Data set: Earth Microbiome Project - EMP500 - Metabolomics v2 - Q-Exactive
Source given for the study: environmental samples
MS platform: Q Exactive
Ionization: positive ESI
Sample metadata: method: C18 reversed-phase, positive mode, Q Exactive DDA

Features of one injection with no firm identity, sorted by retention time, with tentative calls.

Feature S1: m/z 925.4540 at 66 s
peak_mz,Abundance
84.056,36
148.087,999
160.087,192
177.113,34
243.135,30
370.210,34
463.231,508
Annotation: Possibly a dimer of the ion at 463.231. By mass alone: 160.087 C9H10N3+, 148.087 C8H10N3+.

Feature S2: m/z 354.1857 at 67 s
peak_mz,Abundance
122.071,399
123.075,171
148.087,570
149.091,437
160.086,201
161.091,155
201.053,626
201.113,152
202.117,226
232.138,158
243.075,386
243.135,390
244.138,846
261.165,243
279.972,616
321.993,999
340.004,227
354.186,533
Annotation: By mass alone: 160.086 C9H10N3+, 148.087 C8H10N3+, 122.071 C6H8N3+.

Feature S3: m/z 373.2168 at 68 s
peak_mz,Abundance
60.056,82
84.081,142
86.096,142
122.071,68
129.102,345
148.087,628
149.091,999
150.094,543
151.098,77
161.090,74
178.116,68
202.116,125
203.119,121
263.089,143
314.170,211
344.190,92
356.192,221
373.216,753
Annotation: By mass alone: 148.087 C8H10N3+, 129.102 C6H13N2O+, 122.071 C6H8N3+, 86.096 C5H12N+, 84.081 C5H10N+.

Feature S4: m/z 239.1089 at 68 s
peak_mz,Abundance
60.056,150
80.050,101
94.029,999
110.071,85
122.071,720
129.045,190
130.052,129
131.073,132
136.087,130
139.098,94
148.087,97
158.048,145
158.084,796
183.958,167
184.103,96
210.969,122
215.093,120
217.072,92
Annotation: By mass alone: 148.087 C8H10N3+, 139.098 C6H11N4+, 136.087 C7H10N3+, 122.071 C6H8N3+, 110.071 C5H8N3+.

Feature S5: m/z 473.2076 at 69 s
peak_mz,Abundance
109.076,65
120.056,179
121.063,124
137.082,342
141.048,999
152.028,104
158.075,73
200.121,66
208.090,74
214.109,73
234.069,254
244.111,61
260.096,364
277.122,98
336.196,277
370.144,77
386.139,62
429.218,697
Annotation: Precursor loses CO2 to 429.218. By mass alone: 137.082 C6H9N4+, 120.056 C6H6N3+, 109.076 C6H9N2+.

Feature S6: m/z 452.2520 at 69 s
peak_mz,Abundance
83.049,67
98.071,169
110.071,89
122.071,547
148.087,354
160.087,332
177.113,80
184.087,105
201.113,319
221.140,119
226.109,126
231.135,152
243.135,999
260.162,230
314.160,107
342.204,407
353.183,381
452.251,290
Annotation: By mass alone: 160.087 C9H10N3+, 148.087 C8H10N3+, 122.071 C6H8N3+, 110.071 C5H8N3+, 98.071 C4H8N3+, 83.049 C5H7O+.

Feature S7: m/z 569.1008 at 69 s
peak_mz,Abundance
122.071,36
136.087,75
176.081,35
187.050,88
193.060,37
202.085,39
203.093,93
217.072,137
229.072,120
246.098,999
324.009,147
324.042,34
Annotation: Formula candidates: C16H28N4NaO13P2+, score 0.13. By mass alone: 136.087 C7H10N3+.

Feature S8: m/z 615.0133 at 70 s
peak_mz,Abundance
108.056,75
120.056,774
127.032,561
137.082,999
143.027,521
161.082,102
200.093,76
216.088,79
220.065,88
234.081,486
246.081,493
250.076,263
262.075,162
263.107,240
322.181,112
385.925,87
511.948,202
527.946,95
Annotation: By mass alone: 161.082 C8H9N4+, 137.082 C6H9N4+, 120.056 C6H6N3+, 108.056 C5H6N3+.

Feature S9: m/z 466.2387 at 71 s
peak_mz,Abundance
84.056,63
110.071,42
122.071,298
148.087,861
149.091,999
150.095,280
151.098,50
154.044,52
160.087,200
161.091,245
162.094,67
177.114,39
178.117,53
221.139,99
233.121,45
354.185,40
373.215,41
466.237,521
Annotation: By mass alone: 160.087 C9H10N3+, 148.087 C8H10N3+, 122.071 C6H8N3+, 84.056 C3H6N3+.

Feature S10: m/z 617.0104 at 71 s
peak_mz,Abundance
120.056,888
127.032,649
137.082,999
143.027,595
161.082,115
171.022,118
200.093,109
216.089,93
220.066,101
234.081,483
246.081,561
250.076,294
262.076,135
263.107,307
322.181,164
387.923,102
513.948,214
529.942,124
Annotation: By mass alone: 161.082 C8H9N4+, 137.082 C6H9N4+, 120.056 C6H6N3+.

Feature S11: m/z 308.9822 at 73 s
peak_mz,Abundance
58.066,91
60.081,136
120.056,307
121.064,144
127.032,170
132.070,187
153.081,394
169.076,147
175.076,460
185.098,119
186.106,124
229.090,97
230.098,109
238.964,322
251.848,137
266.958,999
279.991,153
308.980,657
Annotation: By mass alone: 60.081 C3H10N+, 58.066 C3H8N+.

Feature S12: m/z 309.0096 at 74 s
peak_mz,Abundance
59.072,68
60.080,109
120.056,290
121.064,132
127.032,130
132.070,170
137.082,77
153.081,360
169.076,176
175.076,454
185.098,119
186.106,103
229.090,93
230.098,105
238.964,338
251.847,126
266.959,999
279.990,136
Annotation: By mass alone: 60.080 C3H10N+.

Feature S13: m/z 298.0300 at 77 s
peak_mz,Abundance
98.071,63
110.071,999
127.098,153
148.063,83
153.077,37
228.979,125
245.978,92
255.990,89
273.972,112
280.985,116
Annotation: Likely formula C10H12BrN5O ([M+H]+, ion C10H13BrN5O+). Estimated probability 0.80.
Fragment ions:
98.071: C4H8N3+ loss of C6H5BrN2O
110.071: C5H8N3+ loss of C5H5BrN2O
127.098: C5H11N4+ loss of C5H2BrNO

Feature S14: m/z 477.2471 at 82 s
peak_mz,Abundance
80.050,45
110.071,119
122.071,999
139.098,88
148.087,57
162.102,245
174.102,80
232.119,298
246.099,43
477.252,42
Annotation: By mass alone: 174.102 C10H12N3+, 162.102 C9H12N3+, 148.087 C8H10N3+, 139.098 C6H11N4+, 122.071 C6H8N3+, 110.071 C5H8N3+.

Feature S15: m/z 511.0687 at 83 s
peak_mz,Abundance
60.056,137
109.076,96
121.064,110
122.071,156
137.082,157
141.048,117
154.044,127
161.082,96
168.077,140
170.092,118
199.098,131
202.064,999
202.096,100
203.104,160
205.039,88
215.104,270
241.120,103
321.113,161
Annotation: By mass alone: 170.092 C7H12N3O2+, 168.077 C7H10N3O2+, 161.082 C8H9N4+, 137.082 C6H9N4+, 122.071 C6H8N3+, 109.076 C6H9N2+.

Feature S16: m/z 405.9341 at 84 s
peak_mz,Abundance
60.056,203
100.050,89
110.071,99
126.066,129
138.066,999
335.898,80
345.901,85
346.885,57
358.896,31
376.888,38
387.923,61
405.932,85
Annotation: By mass alone: 138.066 C6H8N3O+, 126.066 C5H8N3O+, 110.071 C5H8N3+, 100.050 C3H6N3O+.

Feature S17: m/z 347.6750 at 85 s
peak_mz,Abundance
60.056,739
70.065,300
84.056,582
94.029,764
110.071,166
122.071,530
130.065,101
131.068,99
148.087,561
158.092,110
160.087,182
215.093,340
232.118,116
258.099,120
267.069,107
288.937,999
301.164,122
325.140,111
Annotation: By mass alone: 130.065 C9H8N+, 122.071 C6H8N3+, 110.071 C5H8N3+, 94.029 C5H4NO+, 84.056 C3H6N3+, 70.065 C4H8N+. Often a marker: 110.071 (histidine immonium), 70.065 (proline immonium); isomers are possible.

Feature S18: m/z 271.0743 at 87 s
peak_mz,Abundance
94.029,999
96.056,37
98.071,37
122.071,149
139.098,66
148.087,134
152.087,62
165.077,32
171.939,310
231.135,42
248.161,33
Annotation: By mass alone: 94.029 C5H4NO+.

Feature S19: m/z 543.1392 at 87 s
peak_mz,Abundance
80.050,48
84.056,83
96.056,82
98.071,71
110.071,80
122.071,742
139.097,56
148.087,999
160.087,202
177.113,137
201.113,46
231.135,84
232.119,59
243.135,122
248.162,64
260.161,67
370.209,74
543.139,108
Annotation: Best ion formula, uncertain: C22H26BrN10O2+. What was isolated is the M+2 isotope of that ion. Estimated probability 0.60.

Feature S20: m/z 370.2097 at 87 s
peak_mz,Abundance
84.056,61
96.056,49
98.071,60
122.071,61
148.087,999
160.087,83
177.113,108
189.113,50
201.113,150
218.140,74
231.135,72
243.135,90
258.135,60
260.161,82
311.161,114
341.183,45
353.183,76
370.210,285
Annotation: Likely formula C17H23N9O ([M+H]+, ion C17H24N9O+). Likely class: Carboxylic acids and derivatives. Estimated probability 0.81.
Fragment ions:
84.056: C3H6N3+
96.056: C4H6N3+
98.071: C4H8N3+
122.071: C6H8N3+
148.087: C8H10N3+
160.087: C9H10N3+
189.113: C10H13N4+ loss of C7H11N5O
201.113: C11H13N4+ loss of C6H11N5O
218.140: C11H16N5+ loss of C6H8N4O
231.135: C11H15N6+ loss of C6H9N3O
243.135: C12H15N6+ loss of C5H9N3O
258.135: C13H16N5O+ loss of C4H8N4
260.161: C12H18N7+ loss of C5H6N2O
311.161: C16H19N6O+ loss of CH5N3
341.183: C16H21N8O+ loss of CH3N
353.183: C17H21N8O+ loss of NH3
370.210: C17H24N9O+ (precursor)

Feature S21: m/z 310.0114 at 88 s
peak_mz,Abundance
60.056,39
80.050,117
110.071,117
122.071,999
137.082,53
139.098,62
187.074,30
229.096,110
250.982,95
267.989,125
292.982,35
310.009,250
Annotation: Best ion formula, uncertain: C11H11BrN5O+. What was isolated is the M+2 isotope of that ion. Estimated probability 0.73.

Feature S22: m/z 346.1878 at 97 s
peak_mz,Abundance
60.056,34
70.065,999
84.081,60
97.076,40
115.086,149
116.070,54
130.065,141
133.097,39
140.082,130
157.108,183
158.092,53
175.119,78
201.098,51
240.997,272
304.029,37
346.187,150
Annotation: Formula candidates: C17H24N5O3+, score 0.59. The first would be C17H23N5O3 as [M+H]+. If C17H24N5O3+: peaks explained: 201.098 C7H13N4O3+, 175.119 C6H15N4O2+, 158.092 C6H12N3O2+, 157.108 C6H13N4O+, 140.082 C6H10N3O+, 130.065 C9H8N+, 116.070 C5H10NO2+, 115.086 C5H11N2O+, 97.076 C5H9N2+, 84.081 C5H10N+, 70.065 C4H8N+.

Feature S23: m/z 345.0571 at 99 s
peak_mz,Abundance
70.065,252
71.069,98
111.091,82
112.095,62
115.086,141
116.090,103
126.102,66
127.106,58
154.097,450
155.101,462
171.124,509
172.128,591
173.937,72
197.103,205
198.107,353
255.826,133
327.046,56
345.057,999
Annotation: By mass alone: 126.102 C6H12N3+, 115.086 C5H11N2O+, 111.091 C6H11N2+, 70.065 C4H8N+. Often a marker: 70.065 (proline immonium); isomers are possible.

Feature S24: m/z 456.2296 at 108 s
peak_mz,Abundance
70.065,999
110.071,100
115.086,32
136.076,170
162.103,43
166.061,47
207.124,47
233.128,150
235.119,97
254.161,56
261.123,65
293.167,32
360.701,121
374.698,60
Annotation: By mass alone: 136.076 C8H10NO+, 110.071 C5H8N3+, 70.065 C4H8N+. Often a marker: 136.076 (tyrosine immonium), 70.065 (proline immonium); isomers are possible.

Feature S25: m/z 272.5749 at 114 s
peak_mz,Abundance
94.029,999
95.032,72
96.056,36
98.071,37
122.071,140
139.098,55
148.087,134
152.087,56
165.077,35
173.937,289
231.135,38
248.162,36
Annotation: No confident match or formula.
